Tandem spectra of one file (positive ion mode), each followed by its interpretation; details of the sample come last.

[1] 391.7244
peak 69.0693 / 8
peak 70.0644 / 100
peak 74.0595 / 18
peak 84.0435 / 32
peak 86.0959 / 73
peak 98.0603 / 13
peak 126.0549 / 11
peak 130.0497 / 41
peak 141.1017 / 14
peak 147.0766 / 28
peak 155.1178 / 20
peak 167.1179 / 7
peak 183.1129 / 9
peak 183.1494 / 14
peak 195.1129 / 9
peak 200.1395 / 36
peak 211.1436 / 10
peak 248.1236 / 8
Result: Fragments with one fitting formula: 167.1179 C9H15N2O+, 155.1178 C8H15N2O+, 147.0766 C5H11N2O3+, 130.0497 C5H8NO3+, 126.0549 C6H8NO2+, 98.0603 C5H8NO+, 86.0959 C5H12N+, 74.0595 C3H8NO+, 69.0693 C5H9+. Elutes at 8.0 min.

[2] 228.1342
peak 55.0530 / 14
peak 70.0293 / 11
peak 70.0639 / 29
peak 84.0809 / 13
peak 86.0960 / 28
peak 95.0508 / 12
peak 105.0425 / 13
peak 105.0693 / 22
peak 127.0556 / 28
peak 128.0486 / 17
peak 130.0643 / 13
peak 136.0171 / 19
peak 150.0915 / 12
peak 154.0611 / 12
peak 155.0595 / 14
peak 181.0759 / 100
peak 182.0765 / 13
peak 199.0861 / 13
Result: Ion formula probably C10H18N3O3+. This spectrum alone may not be enough to confirm it. Elutes at 8.0 min.

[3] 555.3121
peak 69.0686 / 6
peak 70.0646 / 80 = C4H8N+
peak 71.0680 / 12
peak 72.0801 / 50 = C4H10N+
peak 84.0442 / 8 = C4H6NO+
peak 86.0956 / 13 = C5H12N+
peak 120.0809 / 6 = C8H10N+
peak 130.0489 / 5
peak 133.0589 / 7
peak 169.1328 / 5 = C9H17N2O+
peak 197.1287 / 5 = C10H17N2O2+
peak 213.0876 / 9
peak 229.1545 / 7 = C11H21N2O3+
peak 230.1134 / 100 = C9H16N3O4+
peak 231.1167 / 16
peak 232.1172 / 4
peak 244.1280 / 8
peak 245.1130 / 6 = C10H17N2O5+
Result: Ion formula probably C25H43N6O8+. Another ion of the same compound would help confirm this. Elutes at 8.0 min.

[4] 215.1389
peak 55.0534 / 26 = C4H7+
peak 70.0644 / 100 = C4H8N+
peak 115.0534 / 16 = C9H7+
peak 116.0605 / 9
peak 117.0559 / 9
peak 129.0510 / 13
peak 139.1032 / 11
peak 142.0424 / 5
peak 142.0764 / 6
peak 144.0437 / 11
peak 147.0562 / 7
peak 170.0788 / 8
peak 196.0954 / 12
peak 197.0938 / 9
peak 215.1359 / 18
Result: Ion formula probably C10H19N2O3+. Class: Carboxylic acids and derivatives. Elutes at 8.1 min.
Ranked candidates for C10H18N2O3 [M+H]+: H-Pro-Val-OH, CC(C)C(NC(=O)C1CCCN1)C(=O)O 0.14; not listed 0.86

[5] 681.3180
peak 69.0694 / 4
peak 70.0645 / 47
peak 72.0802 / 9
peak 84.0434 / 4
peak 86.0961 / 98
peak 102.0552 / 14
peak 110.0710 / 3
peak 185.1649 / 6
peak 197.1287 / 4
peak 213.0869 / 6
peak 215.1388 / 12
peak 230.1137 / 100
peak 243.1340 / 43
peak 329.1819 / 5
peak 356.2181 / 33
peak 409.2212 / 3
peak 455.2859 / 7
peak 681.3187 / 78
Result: Fragments with one fitting formula: 102.0552 C4H8NO2+, 86.0961 C5H12N+, 72.0802 C4H10N+, 70.0645 C4H8N+. Elutes at 8.3 min.

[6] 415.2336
peak 70.0642 / 100 = C4H8N+
peak 71.0688 / 7
peak 72.0797 / 32
peak 84.0441 / 11 = C4H6NO+
peak 86.0954 / 41
peak 87.0427 / 6
peak 87.0603 / 7
peak 101.0699 / 6
peak 118.0856 / 6 = C5H12NO2+
peak 120.0801 / 19 = C8H10N+
peak 127.0883 / 7
peak 132.1002 / 9
peak 140.0700 / 8 = C7H10NO2+
peak 141.0727 / 8
peak 143.1180 / 18 = C7H15N2O+
peak 155.0810 / 7 = C7H11N2O2+
peak 171.1118 / 13
peak 187.1082 / 7 = C8H15N2O3+
Result: Ion formula probably C22H31N4O4+. Elutes at 8.3 min.

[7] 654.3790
peak 70.0643 / 100 = C4H8N+
peak 71.0684 / 6
peak 72.0800 / 14 = C4H10N+
peak 86.0960 / 34 = C5H12N+
peak 98.0597 / 20 = C5H8NO+
peak 110.0713 / 10 = C5H8N3+
peak 147.0753 / 6
peak 155.1187 / 9 = C8H15N2O+
peak 183.1495 / 8 = C10H19N2O+
peak 197.1309 / 7
peak 200.1388 / 12 = C9H18N3O2+
peak 228.1350 / 6 = C10H18N3O3+
peak 244.1296 / 19
peak 245.1150 / 7 = C11H13N6O+
peak 308.1947 / 7
peak 314.1725 / 10 = C15H20N7O+
peak 427.2549 / 63 = C20H35N4O6+
peak 428.2583 / 17
Result: Tentatively CCC(C)C(NC(=O)C(N)CC(N)=O)C(=O)N1CCCC1C(=O)N1CCCC1C(=O)NC(CC(C)C)C(=O)NC(C(=O)O)C(C)O or a related isomer (C30H51N7O9, [M+H]+). Elutes at 8.3 min.

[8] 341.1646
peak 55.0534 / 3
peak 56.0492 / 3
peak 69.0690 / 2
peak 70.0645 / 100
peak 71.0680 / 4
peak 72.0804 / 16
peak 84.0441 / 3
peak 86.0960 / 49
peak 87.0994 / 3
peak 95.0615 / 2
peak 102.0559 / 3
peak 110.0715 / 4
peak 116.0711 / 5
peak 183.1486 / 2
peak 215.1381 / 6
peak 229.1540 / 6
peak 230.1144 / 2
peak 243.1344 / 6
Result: Fragments with one fitting formula: 116.0711 C5H10NO2+, 86.0960 C5H12N+, 72.0804 C4H10N+. Elutes at 8.3 min.

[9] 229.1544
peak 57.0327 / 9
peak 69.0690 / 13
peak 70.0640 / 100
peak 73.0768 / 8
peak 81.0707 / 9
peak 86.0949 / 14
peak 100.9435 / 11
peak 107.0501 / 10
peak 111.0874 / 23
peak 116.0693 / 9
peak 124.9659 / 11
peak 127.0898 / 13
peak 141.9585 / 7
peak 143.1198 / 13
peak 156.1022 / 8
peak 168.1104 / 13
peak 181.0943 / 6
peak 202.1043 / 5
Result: Composition C11H21N2O3+; not identified further. Possibly formed in the source. Elutes at 8.3 min.

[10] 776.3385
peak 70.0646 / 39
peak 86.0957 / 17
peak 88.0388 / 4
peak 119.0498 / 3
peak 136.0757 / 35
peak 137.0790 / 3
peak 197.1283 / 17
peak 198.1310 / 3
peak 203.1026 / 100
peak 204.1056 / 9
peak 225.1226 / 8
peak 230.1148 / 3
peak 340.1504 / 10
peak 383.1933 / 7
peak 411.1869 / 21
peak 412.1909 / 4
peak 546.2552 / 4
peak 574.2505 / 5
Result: Fragments with one fitting formula: 136.0757 C8H10NO+, 70.0646 C4H8N+. Elutes at 8.3 min.

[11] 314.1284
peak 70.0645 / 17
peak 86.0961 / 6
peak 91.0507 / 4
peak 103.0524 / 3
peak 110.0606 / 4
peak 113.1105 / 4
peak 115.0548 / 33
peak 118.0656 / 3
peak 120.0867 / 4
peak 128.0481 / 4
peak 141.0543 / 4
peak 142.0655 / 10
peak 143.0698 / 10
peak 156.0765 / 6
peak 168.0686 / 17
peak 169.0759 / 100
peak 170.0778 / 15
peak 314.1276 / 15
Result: Fragments with one fitting formula: 156.0765 C6H10N3O2+, 142.0655 C10H8N+, 115.0548 C9H7+, 86.0961 C5H12N+. Elutes at 8.3 min.

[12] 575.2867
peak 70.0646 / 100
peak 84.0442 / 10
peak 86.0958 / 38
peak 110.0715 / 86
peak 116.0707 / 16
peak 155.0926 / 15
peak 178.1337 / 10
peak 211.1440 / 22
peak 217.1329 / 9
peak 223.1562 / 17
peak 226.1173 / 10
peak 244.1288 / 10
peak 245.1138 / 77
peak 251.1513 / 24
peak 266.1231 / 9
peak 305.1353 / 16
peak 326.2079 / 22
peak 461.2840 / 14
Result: Fragments with one fitting formula: 155.0926 C6H11N4O+, 116.0707 C5H10NO2+, 110.0715 C5H8N3+, 86.0958 C5H12N+, 84.0442 C4H6NO+, 70.0646 C4H8N+. Elutes at 8.3 min.

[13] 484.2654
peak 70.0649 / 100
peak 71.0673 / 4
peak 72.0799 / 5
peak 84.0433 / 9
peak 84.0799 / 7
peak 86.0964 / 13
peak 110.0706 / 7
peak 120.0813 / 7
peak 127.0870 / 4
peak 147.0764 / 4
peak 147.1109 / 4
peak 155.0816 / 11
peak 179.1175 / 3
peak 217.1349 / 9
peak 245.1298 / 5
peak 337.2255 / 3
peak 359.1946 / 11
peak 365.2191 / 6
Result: Fragments with one fitting formula: 155.0816 C7H11N2O2+, 120.0813 C8H10N+, 110.0706 C5H8N3+, 86.0964 C5H12N+, 70.0649 C4H8N+. Elutes at 8.3 min.

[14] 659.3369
peak 70.0646 / 100 = C4H8N+
peak 71.0681 / 5
peak 72.0800 / 13 = C4H10N+
peak 86.0961 / 7 = C5H12N+
peak 115.0863 / 3
peak 120.0809 / 10 = C8H10N+
peak 171.1138 / 3
peak 217.1340 / 17 = C13H17N2O+
peak 245.1132 / 79 = C10H17N2O5+
peak 246.1158 / 10
peak 268.1662 / 9 = C13H22N3O3+
peak 387.2389 / 4
peak 392.1827 / 3
peak 415.2332 / 3
peak 489.2341 / 16 = C24H33N4O7+
peak 490.2368 / 5
peak 560.2694 / 3
peak 657.3189 / 25
Result: Likely CC(NC(=O)C(N)C(C)C)C(=O)N1CCCC1C(=O)NC(Cc1ccccc1)C(=O)N1CCCC1C(=O)NC(CCC(=O)O)C(=O)O or a close isomer (C32H46N6O9, [M+H]+). Class: Carboxylic acids and derivatives. Elutes at 8.4 min.
Ranked candidates for C32H46N6O9 [M+H]+: CC(NC(=O)C(N)C(C)C)C(=O)N1CCCC1C(=O)NC(Cc1ccccc1)C(=O)N1CCCC1C(=O)NC(CCC(=O)O)C(=O)O 0.71; not listed 0.29

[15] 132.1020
peak 57.0560 / 17
peak 58.0657 / 6 = C3H8N+ (loss of C3H6O2)
peak 69.0712 / 21
peak 73.0631 / 12
peak 86.0963 / 100 = C5H12N+ (loss of CH2O2)
peak 95.0494 / 13
Result: Likely Isoleucine, CCC(C)C(N)C(=O)O or a close isomer (C6H13NO2, [M+H]+). Class: Carboxylic acids and derivatives. This scan alone may not settle the call. Elutes at 8.4 min.
Ranked candidates for C6H13NO2 [M+H]+: Isoleucine, CCC(C)C(N)C(=O)O 0.78; not listed 0.22

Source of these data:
Species: Pseudomonas aeruginosa
Instrument: timsTOF Pro
Method: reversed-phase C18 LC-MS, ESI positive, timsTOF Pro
Material: bacterial cell pellet
Strain: isolate MHH17546
Medium: LB medium
Extract: methanol
Time: grown to OD600 about 2
Project: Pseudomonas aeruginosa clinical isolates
Tags: Pseudomonas aeruginosa
Accession: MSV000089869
